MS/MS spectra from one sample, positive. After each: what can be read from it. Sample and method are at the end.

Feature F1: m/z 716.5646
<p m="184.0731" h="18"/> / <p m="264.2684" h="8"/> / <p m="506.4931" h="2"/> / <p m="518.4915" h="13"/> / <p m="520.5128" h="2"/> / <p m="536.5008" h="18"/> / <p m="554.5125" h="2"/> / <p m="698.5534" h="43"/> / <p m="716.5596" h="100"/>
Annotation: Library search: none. Candidate ion formulas, none certain: C47H74NO4+ (score 0.39, explains 92%). Losses from the precursor: H2O to 698.5534, C6H12O6 to 536.5008. RT = 6.1 min

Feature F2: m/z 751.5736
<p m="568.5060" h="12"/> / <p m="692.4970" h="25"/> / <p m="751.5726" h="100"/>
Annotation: Lipid SM 36:2;O2 (C41H81N2O6P, [M+Na]+); chains and positions are not fixed. RT = 6.1 min.
Peaks:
m/z 751.5726 C41H81N2NaO6P+ precursor
m/z 692.4970 C38H72NNaO6P+ (C3H9N lost)

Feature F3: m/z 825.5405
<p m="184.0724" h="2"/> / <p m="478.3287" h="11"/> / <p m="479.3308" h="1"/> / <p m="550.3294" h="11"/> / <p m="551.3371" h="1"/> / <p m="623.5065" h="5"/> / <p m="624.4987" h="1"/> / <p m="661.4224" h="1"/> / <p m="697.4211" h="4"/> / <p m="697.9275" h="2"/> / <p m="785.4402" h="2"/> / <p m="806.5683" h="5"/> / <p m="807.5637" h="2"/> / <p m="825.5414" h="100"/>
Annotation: Ion C44H78N2O10P+, likely [M+NH4]+ of C44H74NO10P; structure open. A better scan would help confirm this. RT = 6.2 min.
Peaks:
m/z 825.5414 C44H78N2O10P+ precursor
m/z 661.4224 C38H62O7P+ (C6H16N2O3 lost)
m/z 550.3294 C30H49NO6P+
m/z 478.3287 C24H49NO6P+
m/z 184.0724 C5H15NO4P+

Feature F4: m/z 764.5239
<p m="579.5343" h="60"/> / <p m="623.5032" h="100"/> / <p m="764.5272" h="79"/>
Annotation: Ion formula probably C43H75NO8P+. A better scan would help confirm this. RT = 6.4 min.
Peaks:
m/z 764.5272 C43H75NO8P+ precursor
m/z 623.5032 C41H67O4+ (C2H8NO4P lost)
m/z 579.5343 C37H71O4+ (C6H4NO4P lost)

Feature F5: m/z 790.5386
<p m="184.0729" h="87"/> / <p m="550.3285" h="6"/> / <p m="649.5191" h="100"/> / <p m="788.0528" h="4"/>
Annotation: Ion formula probably C45H77NO8P+. RT = 6.5 min.
Peaks:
m/z 649.5191 C43H69O4+ (C2H8NO4P lost)
m/z 550.3285 C30H49NO6P+
m/z 184.0729 C5H15NO4P+

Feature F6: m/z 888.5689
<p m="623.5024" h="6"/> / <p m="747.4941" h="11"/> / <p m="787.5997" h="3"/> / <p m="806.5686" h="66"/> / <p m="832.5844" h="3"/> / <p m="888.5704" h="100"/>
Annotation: Tentatively the lipid PS 42:5 (C48H84NO10P, [M+Na]+). This ion alone may not settle the call. RT = 6.5 min

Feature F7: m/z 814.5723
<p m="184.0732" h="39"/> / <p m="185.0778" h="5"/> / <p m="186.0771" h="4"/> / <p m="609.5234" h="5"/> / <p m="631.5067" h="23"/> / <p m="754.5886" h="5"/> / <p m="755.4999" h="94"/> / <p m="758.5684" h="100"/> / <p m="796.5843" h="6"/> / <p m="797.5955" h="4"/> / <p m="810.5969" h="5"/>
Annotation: Ion formula probably C46H82NNaO7P+. This ion alone may not settle the call. RT = 6.5 min.
Peaks:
m/z 755.4999 C43H73NaO7P+ (C3H9N lost)

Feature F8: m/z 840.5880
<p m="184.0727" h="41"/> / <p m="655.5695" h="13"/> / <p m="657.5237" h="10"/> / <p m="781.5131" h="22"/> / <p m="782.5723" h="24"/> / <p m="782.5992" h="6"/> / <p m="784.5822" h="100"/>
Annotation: Ion formula probably C48H84NNaO7P+. This ion alone may not settle the call. RT = 6.7 min

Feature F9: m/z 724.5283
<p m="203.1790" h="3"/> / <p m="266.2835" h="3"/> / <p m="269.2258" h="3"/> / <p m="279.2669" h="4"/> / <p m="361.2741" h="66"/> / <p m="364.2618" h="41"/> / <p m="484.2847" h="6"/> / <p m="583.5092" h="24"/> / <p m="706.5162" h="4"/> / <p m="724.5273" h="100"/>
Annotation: Tentatively the lipid PE O-36:5 (C41H74NO7P, [M+H]+). RT = 6.7 min.
Peaks:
m/z 724.5273 C41H75NO7P+ precursor
m/z 706.5162 C41H73NO6P+ (H2O lost)
m/z 583.5092 C39H67O3+ (C2H8NO4P lost)
m/z 484.2847 C25H43NO6P+
m/z 361.2741 C23H37O3+
m/z 279.2669 C19H35O+
m/z 266.2835 C18H36N+
m/z 203.1790 C15H23+

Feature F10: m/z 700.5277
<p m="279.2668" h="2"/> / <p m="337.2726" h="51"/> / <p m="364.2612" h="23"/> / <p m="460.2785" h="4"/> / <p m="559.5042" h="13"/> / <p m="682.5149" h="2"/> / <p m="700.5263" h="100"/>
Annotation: Tentatively the lipid PE O-34:3 (C39H74NO7P, [M+H]+). RT = 6.8 min.
Peaks:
m/z 700.5263 C39H75NO7P+ precursor
m/z 559.5042 C37H67O3+ (C2H8NO4P lost)
m/z 460.2785 C23H43NO6P+
m/z 337.2726 C21H37O3+
m/z 279.2668 C19H35O+

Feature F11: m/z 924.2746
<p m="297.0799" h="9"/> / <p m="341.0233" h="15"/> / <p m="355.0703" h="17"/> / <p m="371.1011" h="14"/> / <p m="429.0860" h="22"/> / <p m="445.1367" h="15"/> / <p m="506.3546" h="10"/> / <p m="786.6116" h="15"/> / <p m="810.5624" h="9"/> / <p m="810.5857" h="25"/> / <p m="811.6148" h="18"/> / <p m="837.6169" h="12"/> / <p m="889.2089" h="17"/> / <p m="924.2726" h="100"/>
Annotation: Reads as siloxane background ion. A better scan would help confirm this. RT = 6.8 min

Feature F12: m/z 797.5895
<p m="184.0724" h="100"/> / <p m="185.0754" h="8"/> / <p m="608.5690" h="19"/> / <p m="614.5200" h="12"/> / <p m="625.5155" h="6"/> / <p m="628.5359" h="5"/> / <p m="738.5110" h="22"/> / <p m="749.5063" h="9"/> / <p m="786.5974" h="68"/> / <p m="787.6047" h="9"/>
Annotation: Ion formula probably C45H83NO8P+. RT = 7.0 min

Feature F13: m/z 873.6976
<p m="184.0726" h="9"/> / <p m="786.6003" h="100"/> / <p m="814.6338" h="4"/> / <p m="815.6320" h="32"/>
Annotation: Ion C49H98N2O8P+, likely [M+NH4]+ of C49H94NO8P; structure open. RT = 7.0 min.
Peaks:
m/z 786.6003 C44H85NO8P+ (C5H13N lost)
m/z 184.0726 C5H15NO4P+

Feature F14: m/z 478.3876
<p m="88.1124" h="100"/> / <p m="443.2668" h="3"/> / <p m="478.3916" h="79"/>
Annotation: Ion formula probably C29H52NO4+. RT = 7.0 min.
Peaks:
m/z 478.3916 C29H52NO4+ precursor
m/z 88.1124 C5H14N+

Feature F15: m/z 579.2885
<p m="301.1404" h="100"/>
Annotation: Ion formula probably C32H44NaO8+. A better scan would help confirm this. RT = 7.0 min.
Peaks:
m/z 301.1404 C16H22NaO4+

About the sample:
Species: Mus musculus
This injection: time: 16 weeks of age; treatment: high-fat diet plus streptozotocin; material: plasma; strain: C57BL/6
Title: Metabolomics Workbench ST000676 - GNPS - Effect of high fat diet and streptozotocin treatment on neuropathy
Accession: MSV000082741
